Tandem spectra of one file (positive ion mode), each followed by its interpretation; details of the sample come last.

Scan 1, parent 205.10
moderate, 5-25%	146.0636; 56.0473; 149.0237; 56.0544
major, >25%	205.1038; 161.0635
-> Likely inorganic or metal-containing ion. A better scan would help confirm this. Estimated probability 0.78. Eluted at 183 s.

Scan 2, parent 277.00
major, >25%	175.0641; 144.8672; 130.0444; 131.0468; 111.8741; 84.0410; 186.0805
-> Likely inorganic or metal-containing ion. A better scan would help confirm this. Estimated probability 0.78. Eluted at 186 s.

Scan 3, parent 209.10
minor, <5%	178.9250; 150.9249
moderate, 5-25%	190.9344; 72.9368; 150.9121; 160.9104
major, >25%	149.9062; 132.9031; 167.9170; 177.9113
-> Likely inorganic or metal-containing ion. Estimated probability 0.80. Eluted at 186 s.

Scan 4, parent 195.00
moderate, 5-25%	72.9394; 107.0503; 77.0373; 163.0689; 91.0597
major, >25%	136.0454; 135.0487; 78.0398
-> Likely inorganic or metal-containing ion. A better scan would help confirm this. Estimated probability 0.78. Eluted at 186 s.

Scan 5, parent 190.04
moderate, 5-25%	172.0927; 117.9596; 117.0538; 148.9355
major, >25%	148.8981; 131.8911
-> Likely inorganic or metal-containing ion. A better scan would help confirm this. Estimated probability 0.78. Eluted at 184 s.

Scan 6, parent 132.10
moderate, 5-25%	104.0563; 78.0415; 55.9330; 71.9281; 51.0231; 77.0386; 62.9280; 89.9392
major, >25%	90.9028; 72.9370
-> Formula: undetermined. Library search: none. The spectrum may be mixed. Eluted at 185 s.

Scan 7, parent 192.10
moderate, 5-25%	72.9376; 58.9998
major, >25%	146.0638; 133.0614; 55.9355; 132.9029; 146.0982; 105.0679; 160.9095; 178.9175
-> Likely inorganic or metal-containing ion. A better scan would help confirm this. Estimated probability 0.78. Eluted at 185 s.

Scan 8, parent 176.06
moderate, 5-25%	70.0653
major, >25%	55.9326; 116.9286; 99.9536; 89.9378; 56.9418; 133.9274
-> Likely inorganic or metal-containing ion. A better scan would help confirm this. Estimated probability 0.78. Eluted at 184 s.

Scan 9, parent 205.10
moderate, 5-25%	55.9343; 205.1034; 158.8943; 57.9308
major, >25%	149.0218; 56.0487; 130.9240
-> Likely inorganic or metal-containing ion. A better scan would help confirm this. Estimated probability 0.78. Eluted at 186 s.

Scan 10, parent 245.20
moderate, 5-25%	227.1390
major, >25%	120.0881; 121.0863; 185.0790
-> Likely inorganic or metal-containing ion. A better scan would help confirm this. Estimated probability 0.78. Eluted at 184 s.

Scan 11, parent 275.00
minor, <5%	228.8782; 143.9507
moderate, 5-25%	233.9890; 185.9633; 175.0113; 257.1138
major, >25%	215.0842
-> Likely inorganic or metal-containing ion. A better scan would help confirm this. Estimated probability 0.78. Eluted at 184 s.

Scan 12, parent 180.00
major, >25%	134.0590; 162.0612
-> Likely inorganic or metal-containing ion. A better scan would help confirm this. Estimated probability 0.78. Eluted at 183 s.

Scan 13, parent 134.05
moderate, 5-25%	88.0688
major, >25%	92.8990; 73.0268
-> Likely inorganic or metal-containing ion. A better scan would help confirm this. Estimated probability 0.78. Eluted at 185 s.

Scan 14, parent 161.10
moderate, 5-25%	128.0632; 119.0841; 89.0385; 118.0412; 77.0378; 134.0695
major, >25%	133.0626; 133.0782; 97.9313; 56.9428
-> Likely inorganic or metal-containing ion. A better scan would help confirm this. Estimated probability 0.78. Eluted at 185 s.

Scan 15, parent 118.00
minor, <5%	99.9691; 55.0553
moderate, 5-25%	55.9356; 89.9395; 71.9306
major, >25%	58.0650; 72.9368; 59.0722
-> Likely inorganic or metal-containing ion. A better scan would help confirm this. Estimated probability 0.78. Eluted at 185 s.

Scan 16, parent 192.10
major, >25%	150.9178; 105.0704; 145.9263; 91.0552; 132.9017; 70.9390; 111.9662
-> Likely inorganic or metal-containing ion. A better scan would help confirm this. Estimated probability 0.78. The spectrum may be mixed. Eluted at 182 s.

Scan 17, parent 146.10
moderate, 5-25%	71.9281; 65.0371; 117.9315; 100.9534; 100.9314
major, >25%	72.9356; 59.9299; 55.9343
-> Likely inorganic or metal-containing ion. Estimated probability 0.80. Eluted at 182 s.

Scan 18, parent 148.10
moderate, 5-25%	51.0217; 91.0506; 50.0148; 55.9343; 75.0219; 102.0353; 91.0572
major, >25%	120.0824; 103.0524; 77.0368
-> Likely inorganic or metal-containing ion. A better scan would help confirm this. Estimated probability 0.78. Eluted at 185 s.

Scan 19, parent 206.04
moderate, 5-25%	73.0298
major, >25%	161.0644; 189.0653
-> Likely siloxane background ion. A better scan would help confirm this. Estimated probability 0.93. Eluted at 185 s.

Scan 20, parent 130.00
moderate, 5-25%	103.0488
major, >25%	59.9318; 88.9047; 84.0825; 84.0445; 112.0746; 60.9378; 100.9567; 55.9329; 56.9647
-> Likely inorganic or metal-containing ion. A better scan would help confirm this. Estimated probability 0.78. Eluted at 186 s.

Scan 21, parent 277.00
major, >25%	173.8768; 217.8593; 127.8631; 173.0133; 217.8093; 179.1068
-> Likely inorganic or metal-containing ion. Estimated probability 0.80. Eluted at 183 s.

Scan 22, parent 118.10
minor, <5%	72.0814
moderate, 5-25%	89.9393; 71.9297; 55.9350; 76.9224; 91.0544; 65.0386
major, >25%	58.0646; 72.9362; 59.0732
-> Formula: undetermined. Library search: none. Eluted at 185 s.

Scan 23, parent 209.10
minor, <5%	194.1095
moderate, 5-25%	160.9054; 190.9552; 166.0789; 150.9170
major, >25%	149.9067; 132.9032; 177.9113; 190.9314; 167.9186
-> Likely inorganic or metal-containing ion. Estimated probability 0.80. Eluted at 183 s.

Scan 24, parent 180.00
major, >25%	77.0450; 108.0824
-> Likely inorganic or metal-containing ion. A better scan would help confirm this. Estimated probability 0.78. Eluted at 186 s.

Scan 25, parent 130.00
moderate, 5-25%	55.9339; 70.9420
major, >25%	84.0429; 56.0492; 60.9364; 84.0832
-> Likely inorganic or metal-containing ion. A better scan would help confirm this. Estimated probability 0.78. Eluted at 183 s.

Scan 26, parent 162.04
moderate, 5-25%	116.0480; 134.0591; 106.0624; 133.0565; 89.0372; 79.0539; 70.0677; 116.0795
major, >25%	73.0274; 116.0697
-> Formula: undetermined. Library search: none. Eluted at 184 s.

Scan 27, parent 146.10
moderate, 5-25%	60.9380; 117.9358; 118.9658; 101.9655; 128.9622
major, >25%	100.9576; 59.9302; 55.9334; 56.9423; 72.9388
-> Likely inorganic or metal-containing ion. Estimated probability 0.80. Eluted at 185 s.

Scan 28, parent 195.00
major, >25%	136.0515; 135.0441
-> Likely inorganic or metal-containing ion. A better scan would help confirm this. Estimated probability 0.78. Eluted at 183 s.

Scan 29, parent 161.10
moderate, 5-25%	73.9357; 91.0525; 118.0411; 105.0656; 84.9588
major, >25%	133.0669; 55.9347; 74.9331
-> Likely inorganic or metal-containing ion. A better scan would help confirm this. Estimated probability 0.78. Eluted at 183 s.

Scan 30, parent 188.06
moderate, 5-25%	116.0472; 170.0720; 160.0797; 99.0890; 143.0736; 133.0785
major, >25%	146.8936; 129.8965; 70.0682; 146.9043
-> Likely inorganic or metal-containing ion. A better scan would help confirm this. Estimated probability 0.78. Eluted at 184 s.

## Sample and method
Organism or sample type: Mus musculus
MS platform: ABI Sciex 5600 TripleTOF
Preparation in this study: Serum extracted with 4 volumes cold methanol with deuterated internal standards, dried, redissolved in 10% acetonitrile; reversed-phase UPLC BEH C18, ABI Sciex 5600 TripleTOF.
Genotype: Ahr heterozygous (Ahr+/-)
Treatment: none (chow diet)
Material: serum
Run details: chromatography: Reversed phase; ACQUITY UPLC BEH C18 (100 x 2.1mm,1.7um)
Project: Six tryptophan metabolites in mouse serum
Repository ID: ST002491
